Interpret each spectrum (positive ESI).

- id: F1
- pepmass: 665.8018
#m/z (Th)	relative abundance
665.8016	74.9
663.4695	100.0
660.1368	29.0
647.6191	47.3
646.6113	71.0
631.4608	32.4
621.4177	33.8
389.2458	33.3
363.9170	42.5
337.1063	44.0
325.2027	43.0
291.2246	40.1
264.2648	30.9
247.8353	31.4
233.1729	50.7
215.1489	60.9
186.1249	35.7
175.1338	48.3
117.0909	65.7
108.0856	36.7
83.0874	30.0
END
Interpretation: Reads as inorganic or metal-containing ion. A better scan would help confirm this. Observed at 594 s.

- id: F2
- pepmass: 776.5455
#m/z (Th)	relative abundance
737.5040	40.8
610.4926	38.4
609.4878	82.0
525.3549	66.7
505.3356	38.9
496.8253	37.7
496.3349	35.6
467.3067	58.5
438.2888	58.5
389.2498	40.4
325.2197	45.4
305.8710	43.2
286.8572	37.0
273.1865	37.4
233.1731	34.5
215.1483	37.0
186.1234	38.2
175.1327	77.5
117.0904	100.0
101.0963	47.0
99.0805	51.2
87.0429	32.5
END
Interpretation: Small ions: 101.0963 C6H13O+, 99.0805 C6H11O+. Observed at 589 s.

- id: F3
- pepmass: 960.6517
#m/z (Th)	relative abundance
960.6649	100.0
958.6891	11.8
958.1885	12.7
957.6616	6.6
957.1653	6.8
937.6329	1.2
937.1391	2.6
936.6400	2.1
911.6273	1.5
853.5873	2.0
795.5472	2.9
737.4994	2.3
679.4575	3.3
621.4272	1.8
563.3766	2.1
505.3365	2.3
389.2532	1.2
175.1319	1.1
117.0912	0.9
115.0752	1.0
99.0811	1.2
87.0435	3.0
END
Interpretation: Small ions: 117.0912 C6H13O2+, 115.0752 C6H11O2+, 99.0811 C6H11O+, 87.0435 C4H7O2+. Observed at 591 s.

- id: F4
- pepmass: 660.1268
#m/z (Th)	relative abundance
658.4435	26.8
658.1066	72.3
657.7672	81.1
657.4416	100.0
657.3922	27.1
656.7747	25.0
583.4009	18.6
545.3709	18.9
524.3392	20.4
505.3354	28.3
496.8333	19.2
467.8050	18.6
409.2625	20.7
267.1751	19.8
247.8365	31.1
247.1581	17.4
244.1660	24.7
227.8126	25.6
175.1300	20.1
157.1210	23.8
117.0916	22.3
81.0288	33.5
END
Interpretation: Small ions: 117.0916 C6H13O2+. Observed at 595 s.

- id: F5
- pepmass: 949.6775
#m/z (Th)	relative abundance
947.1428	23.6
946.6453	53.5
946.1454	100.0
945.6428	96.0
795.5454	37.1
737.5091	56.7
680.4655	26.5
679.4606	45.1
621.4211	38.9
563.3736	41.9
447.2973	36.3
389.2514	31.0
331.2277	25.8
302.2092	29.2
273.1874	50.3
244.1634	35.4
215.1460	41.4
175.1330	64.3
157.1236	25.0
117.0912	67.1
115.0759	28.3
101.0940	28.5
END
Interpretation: Small ions: 117.0912 C6H13O2+, 115.0759 C6H11O2+. Observed at 586 s.

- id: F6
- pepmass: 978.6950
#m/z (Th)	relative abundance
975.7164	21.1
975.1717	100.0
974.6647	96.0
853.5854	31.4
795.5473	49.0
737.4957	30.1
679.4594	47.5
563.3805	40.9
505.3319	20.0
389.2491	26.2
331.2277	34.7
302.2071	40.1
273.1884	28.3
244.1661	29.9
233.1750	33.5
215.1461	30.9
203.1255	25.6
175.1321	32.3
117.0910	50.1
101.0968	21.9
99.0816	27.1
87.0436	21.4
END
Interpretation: Small ions: 117.0910 C6H13O2+, 87.0436 C4H7O2+. Observed at 600 s.

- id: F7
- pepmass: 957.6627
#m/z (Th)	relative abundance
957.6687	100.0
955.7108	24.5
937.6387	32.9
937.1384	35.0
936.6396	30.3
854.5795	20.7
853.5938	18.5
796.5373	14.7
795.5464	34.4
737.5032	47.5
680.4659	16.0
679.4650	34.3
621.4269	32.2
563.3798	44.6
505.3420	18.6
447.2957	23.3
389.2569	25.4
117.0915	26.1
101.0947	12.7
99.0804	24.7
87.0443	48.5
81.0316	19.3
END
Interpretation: Small ions: 117.0915 C6H13O2+, 99.0804 C6H11O+, 87.0443 C4H7O2+. Observed at 592 s.

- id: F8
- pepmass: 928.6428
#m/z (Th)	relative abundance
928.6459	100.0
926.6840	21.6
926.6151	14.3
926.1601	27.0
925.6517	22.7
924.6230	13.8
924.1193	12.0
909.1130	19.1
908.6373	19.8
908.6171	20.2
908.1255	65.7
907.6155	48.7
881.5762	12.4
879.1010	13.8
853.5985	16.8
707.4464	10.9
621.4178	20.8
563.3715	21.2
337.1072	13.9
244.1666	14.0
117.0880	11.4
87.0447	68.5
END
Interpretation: Mass differences fit HF to 908.6373. Small ions: 87.0447 C4H7O2+. Observed at 581 s.

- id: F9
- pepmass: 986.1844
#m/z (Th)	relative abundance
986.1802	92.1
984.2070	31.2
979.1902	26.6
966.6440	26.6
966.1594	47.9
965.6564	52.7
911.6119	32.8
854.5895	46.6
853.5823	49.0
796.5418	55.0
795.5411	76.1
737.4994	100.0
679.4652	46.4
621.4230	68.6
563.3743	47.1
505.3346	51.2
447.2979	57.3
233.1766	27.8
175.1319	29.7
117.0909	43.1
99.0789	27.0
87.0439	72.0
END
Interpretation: Small ions: 117.0909 C6H13O2+, 87.0439 C4H7O2+. Observed at 601 s.

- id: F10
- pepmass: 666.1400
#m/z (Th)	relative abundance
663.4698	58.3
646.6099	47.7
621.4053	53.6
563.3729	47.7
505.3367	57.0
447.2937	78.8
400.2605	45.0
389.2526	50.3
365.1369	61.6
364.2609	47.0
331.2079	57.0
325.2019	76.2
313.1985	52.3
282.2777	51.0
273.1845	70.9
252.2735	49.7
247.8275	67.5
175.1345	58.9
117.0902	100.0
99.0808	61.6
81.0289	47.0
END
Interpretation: Reads as inorganic or metal-containing ion. A better scan would help confirm this. Observed at 595 s.

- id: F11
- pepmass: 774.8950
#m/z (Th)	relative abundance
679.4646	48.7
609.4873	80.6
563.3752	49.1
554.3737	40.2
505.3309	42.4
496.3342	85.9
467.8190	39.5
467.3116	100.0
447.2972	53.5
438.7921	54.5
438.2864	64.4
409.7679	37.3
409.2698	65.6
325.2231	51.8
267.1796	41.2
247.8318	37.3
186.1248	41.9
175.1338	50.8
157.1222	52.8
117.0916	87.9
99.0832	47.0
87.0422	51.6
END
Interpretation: Small ions: 157.1222 C9H17O2+, 117.0916 C6H13O2+. Observed at 591 s.

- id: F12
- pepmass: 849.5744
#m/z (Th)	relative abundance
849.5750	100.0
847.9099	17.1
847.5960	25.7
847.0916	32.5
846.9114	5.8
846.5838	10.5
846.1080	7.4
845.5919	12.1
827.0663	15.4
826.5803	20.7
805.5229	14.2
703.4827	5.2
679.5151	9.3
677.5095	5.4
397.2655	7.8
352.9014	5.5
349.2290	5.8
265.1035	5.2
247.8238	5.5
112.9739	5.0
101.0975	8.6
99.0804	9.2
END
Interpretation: Small ions: 99.0804 C6H11O+. Observed at 589 s.

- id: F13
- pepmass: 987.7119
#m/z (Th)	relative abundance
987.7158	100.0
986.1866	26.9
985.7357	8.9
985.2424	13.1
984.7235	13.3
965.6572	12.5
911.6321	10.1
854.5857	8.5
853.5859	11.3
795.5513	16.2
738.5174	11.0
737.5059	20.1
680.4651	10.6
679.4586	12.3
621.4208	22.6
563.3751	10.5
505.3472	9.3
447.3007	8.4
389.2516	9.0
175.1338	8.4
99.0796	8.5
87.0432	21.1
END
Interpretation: Small ions: 87.0432 C4H7O2+. Observed at 599 s.

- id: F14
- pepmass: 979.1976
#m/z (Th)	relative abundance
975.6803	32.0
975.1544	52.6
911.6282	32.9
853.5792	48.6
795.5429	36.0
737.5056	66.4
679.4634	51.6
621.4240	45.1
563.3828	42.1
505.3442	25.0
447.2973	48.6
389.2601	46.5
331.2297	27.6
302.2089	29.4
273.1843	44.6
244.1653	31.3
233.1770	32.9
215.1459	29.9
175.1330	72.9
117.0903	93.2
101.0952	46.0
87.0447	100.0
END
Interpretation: Small ions: 87.0447 C4H7O2+. Observed at 601 s.

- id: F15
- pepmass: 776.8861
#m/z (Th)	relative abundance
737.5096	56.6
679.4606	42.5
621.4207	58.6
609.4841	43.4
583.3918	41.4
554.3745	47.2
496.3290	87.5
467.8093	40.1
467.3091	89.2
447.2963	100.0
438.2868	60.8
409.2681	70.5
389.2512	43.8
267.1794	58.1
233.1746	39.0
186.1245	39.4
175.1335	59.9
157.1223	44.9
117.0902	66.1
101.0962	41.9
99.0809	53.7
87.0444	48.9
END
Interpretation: Small ions: 157.1223 C9H17O2+, 101.0962 C6H13O+, 99.0809 C6H11O+, 87.0444 C4H7O2+. Observed at 588 s.

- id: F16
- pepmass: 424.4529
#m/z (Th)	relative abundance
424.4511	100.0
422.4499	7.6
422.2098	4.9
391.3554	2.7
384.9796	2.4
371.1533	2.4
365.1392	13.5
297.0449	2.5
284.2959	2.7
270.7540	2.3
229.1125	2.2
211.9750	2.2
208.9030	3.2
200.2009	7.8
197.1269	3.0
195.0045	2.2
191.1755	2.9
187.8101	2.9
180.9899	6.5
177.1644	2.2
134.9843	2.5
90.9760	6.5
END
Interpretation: Best ion formula, uncertain: C28H58NO+. A better scan would help confirm this. Observed at 596 s.

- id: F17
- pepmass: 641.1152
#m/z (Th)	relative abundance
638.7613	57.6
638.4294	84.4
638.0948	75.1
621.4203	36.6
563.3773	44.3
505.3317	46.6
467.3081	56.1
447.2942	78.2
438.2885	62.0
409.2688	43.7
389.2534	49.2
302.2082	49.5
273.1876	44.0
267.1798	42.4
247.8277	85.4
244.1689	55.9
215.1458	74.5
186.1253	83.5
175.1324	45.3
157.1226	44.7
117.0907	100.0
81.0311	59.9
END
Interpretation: Best ion formula, uncertain: C30H25O16+. A better scan would help confirm this. Some main peaks are unassigned, so the spectrum may be mixed. Observed at 585 s.

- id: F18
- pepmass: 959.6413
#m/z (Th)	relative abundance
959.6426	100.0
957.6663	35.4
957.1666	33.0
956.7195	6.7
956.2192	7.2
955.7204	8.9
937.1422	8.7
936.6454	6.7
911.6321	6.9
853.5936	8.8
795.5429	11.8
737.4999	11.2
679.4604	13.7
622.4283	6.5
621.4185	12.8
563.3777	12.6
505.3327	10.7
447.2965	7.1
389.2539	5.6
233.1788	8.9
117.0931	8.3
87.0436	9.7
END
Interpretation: Small ions: 87.0436 C4H7O2+. Observed at 590 s.

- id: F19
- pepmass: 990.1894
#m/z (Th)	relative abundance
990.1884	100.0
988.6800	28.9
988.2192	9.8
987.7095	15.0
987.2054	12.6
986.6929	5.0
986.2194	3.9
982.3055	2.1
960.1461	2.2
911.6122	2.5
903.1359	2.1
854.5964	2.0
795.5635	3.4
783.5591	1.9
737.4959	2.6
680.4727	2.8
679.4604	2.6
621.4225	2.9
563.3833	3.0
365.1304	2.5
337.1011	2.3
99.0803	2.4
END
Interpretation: Small ions: 99.0803 C6H11O+. Observed at 595 s.

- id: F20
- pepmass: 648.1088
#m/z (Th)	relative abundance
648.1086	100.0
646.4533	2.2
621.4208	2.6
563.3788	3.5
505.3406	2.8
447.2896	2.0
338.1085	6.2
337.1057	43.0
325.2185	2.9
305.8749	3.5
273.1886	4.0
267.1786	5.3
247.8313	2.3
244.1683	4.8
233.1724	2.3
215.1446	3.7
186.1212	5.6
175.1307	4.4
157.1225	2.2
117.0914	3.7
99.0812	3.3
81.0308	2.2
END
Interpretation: Small ions: 157.1225 C9H17O2+, 117.0914 C6H13O2+. Observed at 583 s.

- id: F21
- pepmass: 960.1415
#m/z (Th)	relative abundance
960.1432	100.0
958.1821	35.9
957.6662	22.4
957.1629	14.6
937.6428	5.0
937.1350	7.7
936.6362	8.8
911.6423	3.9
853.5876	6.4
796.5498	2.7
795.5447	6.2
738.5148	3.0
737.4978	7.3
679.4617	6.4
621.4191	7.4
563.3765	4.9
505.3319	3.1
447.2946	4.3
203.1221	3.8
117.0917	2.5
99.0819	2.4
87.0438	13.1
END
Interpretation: Small ions: 117.0917 C6H13O2+, 87.0438 C4H7O2+. Observed at 592 s.

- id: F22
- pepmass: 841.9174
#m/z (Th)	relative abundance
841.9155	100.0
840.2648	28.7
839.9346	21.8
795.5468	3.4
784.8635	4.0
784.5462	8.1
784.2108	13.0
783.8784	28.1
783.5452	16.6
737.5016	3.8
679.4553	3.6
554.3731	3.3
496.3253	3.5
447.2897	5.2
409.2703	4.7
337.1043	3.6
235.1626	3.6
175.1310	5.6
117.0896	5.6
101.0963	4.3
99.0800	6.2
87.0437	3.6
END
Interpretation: Small ions: 101.0963 C6H13O+, 87.0437 C4H7O2+. Observed at 586 s.

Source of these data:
Organism: Homo sapiens
Instrument: maXis
Sample metadata: material: feces
Dataset: Danone fermentation study
Tags: fecal, fermentation, fermented foods
